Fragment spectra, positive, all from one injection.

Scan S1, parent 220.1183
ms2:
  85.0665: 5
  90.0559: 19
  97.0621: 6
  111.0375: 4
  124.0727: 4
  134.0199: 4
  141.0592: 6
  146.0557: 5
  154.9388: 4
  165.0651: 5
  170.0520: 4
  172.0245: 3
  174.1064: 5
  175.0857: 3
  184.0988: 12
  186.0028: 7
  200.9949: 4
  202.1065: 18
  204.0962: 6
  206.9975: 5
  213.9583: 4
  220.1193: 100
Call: Precursor loses H2O to 202.1065. Retention time: 0.8 min.

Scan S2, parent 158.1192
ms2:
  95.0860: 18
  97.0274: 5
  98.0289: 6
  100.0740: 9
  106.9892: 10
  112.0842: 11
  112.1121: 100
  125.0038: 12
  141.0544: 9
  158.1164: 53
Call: By mass alone: 112.1121 C7H14N+, 95.0860 C7H11+. Retention time: 0.8 min.

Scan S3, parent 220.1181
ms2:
  79.0570: 4
  83.0487: 2  # C5H7O+
  85.0671: 6
  90.0546: 33  # C3H8NO2+
  96.0544: 5
  100.0392: 3  # C4H6NO2+
  113.0578: 3
  116.0346: 4  # C4H6NO3+ (*C(=O)NCCC(=O)O)
  120.0676: 3
  142.0884: 3
  151.0245: 3
  154.0754: 3
  158.0578: 3
  166.0835: 3
  184.1020: 12
  202.0747: 2
  202.1078: 23  # C9H16NO4+ loss of H2O
  202.1726: 4
  203.1094: 6
  205.2031: 2
  220.1183: 100  # precursor
Call: Likely pantothenic acid, CC(C)(CO)C(O)C(=O)NCCC(=O)O (C9H17NO5, [M+H]+). Likely class: Organooxygen compounds. This scan alone may not settle the call. Retention time: 0.9 min.
Candidates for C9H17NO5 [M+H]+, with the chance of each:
pantothenic acid, CC(C)(CO)C(O)C(=O)NCCC(=O)O 87%
something else 13%

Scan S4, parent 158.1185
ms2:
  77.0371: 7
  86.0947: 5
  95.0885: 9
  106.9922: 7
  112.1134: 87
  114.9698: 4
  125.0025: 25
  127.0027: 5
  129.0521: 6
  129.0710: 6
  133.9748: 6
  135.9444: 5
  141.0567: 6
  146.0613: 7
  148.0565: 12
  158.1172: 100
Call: Best ion formula, uncertain: C8H16NO2+. This scan alone may not settle the call. Retention time: 0.9 min.

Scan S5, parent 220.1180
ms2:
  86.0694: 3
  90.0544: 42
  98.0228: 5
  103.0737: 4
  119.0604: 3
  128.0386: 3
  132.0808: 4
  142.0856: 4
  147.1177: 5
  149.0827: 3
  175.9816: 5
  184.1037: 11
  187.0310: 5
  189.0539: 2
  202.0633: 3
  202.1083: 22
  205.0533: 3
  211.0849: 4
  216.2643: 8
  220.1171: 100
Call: Tentatively pantothenic acid, CC(C)(CO)C(O)C(=O)NCCC(=O)O or a related isomer (C9H17NO5, [M+H]+). Retention time: 0.9 min.

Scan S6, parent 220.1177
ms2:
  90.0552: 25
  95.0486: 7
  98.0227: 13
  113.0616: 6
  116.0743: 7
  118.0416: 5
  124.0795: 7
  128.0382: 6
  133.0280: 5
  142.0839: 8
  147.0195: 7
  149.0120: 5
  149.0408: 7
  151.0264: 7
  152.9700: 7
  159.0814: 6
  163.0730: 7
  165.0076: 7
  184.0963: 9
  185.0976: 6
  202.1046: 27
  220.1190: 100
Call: Ion C9H18NO5+, likely [M+H]+ of C9H17NO5; structure open. Retention time: 0.9 min.

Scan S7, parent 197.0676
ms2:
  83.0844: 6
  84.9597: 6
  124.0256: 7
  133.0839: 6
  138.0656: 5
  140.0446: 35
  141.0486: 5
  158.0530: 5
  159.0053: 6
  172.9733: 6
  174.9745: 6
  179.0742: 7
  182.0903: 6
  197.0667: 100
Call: Ion C7H9N4O3+, likely [M+H]+ of C7H8N4O3; structure open. Retention time: 1.3 min.

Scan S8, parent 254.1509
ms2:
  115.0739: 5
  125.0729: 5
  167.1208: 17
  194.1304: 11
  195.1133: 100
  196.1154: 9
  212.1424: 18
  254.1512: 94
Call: Ranked ion formulas (unconfirmed): C10H25NO4P+ 0.09. Precursor loses C2H4O2 to 194.1304. Retention time: 1.3 min.

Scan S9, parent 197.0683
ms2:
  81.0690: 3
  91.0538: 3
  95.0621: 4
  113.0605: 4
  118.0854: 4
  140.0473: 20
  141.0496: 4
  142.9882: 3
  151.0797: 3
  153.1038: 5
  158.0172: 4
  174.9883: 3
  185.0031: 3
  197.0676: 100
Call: Best ion formula, uncertain: C7H9N4O3+. This scan alone may not settle the call. Retention time: 1.3 min.

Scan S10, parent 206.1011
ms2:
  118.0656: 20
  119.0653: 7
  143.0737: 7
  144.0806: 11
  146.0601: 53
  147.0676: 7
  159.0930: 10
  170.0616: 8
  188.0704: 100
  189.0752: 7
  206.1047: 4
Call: By mass alone: 144.0806 C10H10N+, 118.0656 C8H8N+. Retention time: 1.3 min.

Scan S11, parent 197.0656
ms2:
  112.0451: 3
  113.9366: 3
  123.0787: 6  # C6H9N3+•
  125.9599: 5
  140.0459: 49  # C5H6N3O2+ loss of C2H3NO
  167.0898: 3
  179.1094: 3
  179.8875: 3
  182.0581: 12
  190.9643: 3
  190.9984: 4
  197.0663: 100  # precursor
Call: Composition C7H9N4O3+; not identified further. This scan alone may not settle the call. Retention time: 1.4 min.
Candidates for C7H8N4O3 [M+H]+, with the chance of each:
1,7-dimethyluric acid, Cn1c(=O)[nH]c2[nH]c(=O)n(C)c2c1=O 23%
1,3-dimethyluric acid, Cn1c(=O)c2[nH]c(=O)[nH]c2n(C)c1=O 4%
something else 73%

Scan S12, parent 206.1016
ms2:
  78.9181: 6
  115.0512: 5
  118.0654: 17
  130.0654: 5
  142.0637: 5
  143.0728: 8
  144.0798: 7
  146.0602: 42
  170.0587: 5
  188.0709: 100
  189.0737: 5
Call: By mass alone: 130.0654 C9H8N+, 118.0654 C8H8N+. Retention time: 1.4 min.

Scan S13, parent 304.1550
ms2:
  102.0891: 16
  136.0747: 12  # C8H10NO+
  152.0635: 7
  184.1178: 8
  185.0566: 13
  199.0772: 9
  200.0768: 9
  203.0487: 8
  208.1402: 11
  209.0954: 7  # C15H13O+ loss of C2H9NO3
  212.0715: 10
  227.0910: 7
  242.1207: 22
  242.9196: 7
  247.0512: 7
  248.0224: 6
  251.1137: 10
  286.1450: 100  # C17H20NO3+ loss of H2O
  287.1482: 11
  302.1511: 6
  302.1885: 19
  304.1554: 72  # precursor
Call: Ion C17H22NO4+, likely [M+H]+ of C17H21NO4; structure open. Retention time: 1.4 min.
Candidates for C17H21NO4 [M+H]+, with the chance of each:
Hydromorphinol, CN1CCC23c4c5ccc(O)c4OC2C(O)CCC3(O)C1C5 46%
nor-6-Oxycodol, COc1ccc2c3c1OC1C(O)CCC4(O)C(C2)NCCC314 4%
something else 50%

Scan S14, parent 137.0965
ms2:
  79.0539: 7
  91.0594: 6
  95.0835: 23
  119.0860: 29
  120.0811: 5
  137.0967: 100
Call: Precursor loses H2O to 119.0860. By mass alone: 119.0860 C9H11+, 79.0539 C6H7+. Retention time: 1.4 min.

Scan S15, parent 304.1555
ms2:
  104.0324: 9
  136.0724: 6
  144.1041: 15
  179.0841: 6  # C14H11+
  183.0822: 12
  199.0818: 10
  199.1594: 6
  200.0783: 9
  208.0916: 6
  212.0762: 9
  214.0924: 6
  226.0878: 6
  227.0859: 8
  232.1337: 6  # C14H18NO2+ loss of C3H4O2
  242.1147: 13
  246.9277: 7
  268.1296: 9
  269.1514: 9
  270.1182: 6
  286.1444: 96  # C17H20NO3+ loss of H2O
  287.1558: 9
  304.1534: 100  # precursor
Call: Ion C17H22NO4+, likely [M+H]+ of C17H21NO4; structure open. Retention time: 1.4 min.
Candidates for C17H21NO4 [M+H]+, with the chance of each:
Hydromorphinol, CN1CCC23c4c5ccc(O)c4OC2C(O)CCC3(O)C1C5 32%
nor-6-Oxycodol, COc1ccc2c3c1OC1C(O)CCC4(O)C(C2)NCCC314 8%
something else 60%

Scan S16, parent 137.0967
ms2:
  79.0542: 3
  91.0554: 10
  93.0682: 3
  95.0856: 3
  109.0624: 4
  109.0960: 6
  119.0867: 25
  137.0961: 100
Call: Composition C9H13O+; not identified further. This scan alone may not settle the call. Retention time: 1.4 min.

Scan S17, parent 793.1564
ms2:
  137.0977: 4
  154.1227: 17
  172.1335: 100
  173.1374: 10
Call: By mass alone: 172.1335 C9H18NO2+, 154.1227 C9H16NO+. Retention time: 1.5 min.

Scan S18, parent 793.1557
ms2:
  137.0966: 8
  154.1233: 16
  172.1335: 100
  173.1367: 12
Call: By mass alone: 172.1335 C9H18NO2+, 154.1233 C9H16NO+, 137.0966 C9H13O+. Retention time: 1.6 min.

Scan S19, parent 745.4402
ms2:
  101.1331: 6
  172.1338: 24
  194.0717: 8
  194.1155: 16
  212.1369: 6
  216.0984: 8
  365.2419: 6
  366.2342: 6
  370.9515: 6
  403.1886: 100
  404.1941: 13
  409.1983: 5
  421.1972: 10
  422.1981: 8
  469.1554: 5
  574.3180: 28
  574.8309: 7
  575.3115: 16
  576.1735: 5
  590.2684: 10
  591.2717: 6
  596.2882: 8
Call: By mass alone: 172.1338 C9H18NO2+, 101.1331 C7H17+. Retention time: 1.6 min.

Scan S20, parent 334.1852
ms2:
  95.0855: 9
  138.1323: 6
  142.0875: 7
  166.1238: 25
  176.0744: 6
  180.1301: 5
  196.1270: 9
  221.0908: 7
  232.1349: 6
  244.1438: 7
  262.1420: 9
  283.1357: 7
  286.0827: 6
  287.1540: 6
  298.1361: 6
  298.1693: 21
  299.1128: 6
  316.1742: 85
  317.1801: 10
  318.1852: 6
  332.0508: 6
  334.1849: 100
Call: Precursor loses H2O to 316.1742. By mass alone: 95.0855 C7H11+. Retention time: 1.6 min.

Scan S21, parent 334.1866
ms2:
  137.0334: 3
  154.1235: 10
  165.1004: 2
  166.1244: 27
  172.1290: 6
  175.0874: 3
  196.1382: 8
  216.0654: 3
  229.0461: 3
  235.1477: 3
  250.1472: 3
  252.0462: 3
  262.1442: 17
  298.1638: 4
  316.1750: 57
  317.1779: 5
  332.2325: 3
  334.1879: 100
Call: Precursor loses H2O to 316.1750, C6H12O6 to 154.1235. Retention time: 1.6 min.

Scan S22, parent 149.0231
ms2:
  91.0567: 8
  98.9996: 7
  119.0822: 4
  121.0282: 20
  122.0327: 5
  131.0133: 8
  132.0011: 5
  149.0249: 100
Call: Precursor loses H2O to 131.0133, CO to 121.0282. Retention time: 1.9 min.

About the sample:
Sample origin: Homo sapiens
Instrument: maXis
Study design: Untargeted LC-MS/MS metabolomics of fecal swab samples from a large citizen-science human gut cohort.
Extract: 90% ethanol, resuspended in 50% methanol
Material: feces
Clinical group: unhealthy (not otherwise specified)
Dataset: AmericanGut3K dataset
